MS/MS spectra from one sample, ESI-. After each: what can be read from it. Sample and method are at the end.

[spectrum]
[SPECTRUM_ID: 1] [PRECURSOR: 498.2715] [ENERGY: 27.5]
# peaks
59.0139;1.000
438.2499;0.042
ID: Tentative formulas, best first: C25H40NO9- 0.79. Under C25H40NO9-: peaks explained: 438.2499 C23H36NO7-, 59.0139 C2H3O2-.

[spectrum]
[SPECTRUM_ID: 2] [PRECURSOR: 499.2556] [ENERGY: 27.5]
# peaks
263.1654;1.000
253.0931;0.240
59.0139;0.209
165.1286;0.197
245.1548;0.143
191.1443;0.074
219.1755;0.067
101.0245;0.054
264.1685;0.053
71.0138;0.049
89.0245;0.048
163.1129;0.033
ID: Likely formula C25H40O10 ([M-H]-, ion C25H39O10-).
Peak assignments: 59.0139 C2H3O2-; 71.0138 C3H3O2-; 89.0245 C3H5O3-; 101.0245 C4H5O3-; 165.1286 C11H17O-; 191.1443 C13H19O-; 219.1755 C15H23O-; 245.1548 C16H21O2-; 253.0931 C9H17O8-; 263.1654 C16H23O3-

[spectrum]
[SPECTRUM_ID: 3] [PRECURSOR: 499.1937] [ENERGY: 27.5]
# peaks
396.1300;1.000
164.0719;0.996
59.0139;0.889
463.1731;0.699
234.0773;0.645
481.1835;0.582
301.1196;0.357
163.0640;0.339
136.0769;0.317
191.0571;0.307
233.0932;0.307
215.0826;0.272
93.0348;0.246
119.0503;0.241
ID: Tentative formulas, best first: C22H31N2O11- 0.62. The first would be C22H32N2O11 as [M-H]-. Under C22H31N2O11-: main product ions: 481.1835 C22H29N2O10-, 463.1731 C22H27N2O9-, 396.1300 C18H22NO9-, 301.1196 C16H17N2O4-, 234.0773 C12H12NO4-, 233.0932 C12H13N2O3-, 215.0826 C12H11N2O2-, 191.0571 C7H11O6-, 164.0719 C9H10NO2-, 136.0769 C8H10NO-, 119.0503 C8H7O-, 93.0348 C6H5O-, 59.0139 C2H3O2-. Mass differences fit H2O to 481.1835, 2 H2O to 463.1731.

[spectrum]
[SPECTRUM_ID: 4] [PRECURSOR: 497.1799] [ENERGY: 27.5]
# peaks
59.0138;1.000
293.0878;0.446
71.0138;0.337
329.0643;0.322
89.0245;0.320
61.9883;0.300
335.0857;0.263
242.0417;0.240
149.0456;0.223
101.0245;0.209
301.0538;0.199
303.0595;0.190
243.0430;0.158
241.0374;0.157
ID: Probably not a sample metabolite as such: magnesium adduct ion, MgC18H35NO11S-.

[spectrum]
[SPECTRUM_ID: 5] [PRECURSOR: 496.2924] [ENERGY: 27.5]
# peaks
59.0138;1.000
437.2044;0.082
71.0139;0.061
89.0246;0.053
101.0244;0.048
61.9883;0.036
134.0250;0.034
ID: Ion formula probably C26H42NO8-.
Peak assignments: 59.0138 C2H3O2-; 71.0139 C3H3O2-; 89.0246 C3H5O3-; 101.0244 C4H5O3-

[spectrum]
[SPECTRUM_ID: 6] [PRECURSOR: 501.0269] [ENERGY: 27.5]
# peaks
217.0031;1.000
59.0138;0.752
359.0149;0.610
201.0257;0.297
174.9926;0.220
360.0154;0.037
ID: Tentative formulas, best first: C18H17N2O11S2- 0.22. Low-mass fragments fit 59.0138 C2H3O2-.

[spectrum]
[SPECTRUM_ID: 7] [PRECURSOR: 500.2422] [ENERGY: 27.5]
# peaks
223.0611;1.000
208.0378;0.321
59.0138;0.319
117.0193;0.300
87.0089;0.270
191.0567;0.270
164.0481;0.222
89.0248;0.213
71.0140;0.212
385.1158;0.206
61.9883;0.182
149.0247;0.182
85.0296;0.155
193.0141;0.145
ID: Tentative formulas, best first: C24H39NO8P- 0.73. Under C24H39NO8P-: fragment formulas: 223.0611 C11H11O5-, 208.0378 C6H11NO5P-, 193.0141 C9H5O5-, 164.0481 C5H11NO3P-, 149.0247 C8H5O3-, 117.0193 C4H5O4-, 89.0248 C3H5O3-, 87.0089 C3H3O3-, 85.0296 C4H5O2-, 71.0140 C3H3O2-, 59.0138 C2H3O2-.

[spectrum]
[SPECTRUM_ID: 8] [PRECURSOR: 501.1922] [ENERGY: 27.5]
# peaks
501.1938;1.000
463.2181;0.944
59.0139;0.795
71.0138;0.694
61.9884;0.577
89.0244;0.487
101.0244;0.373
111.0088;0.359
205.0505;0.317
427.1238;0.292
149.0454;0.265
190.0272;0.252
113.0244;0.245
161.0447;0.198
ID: Low-mass fragments fit 113.0244 C5H5O3-, 111.0088 C5H3O3-, 101.0244 C4H5O3-, 89.0244 C3H5O3-, 71.0138 C3H3O2-, 59.0139 C2H3O2-. Commonly read as 113.0244 (hexuronic acid or hexose fragment), 89.0244 (lactate), though other structures fit.

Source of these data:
Source given for the study: Aconitum carmichaelii
Instrument: Q Exactive
Dataset: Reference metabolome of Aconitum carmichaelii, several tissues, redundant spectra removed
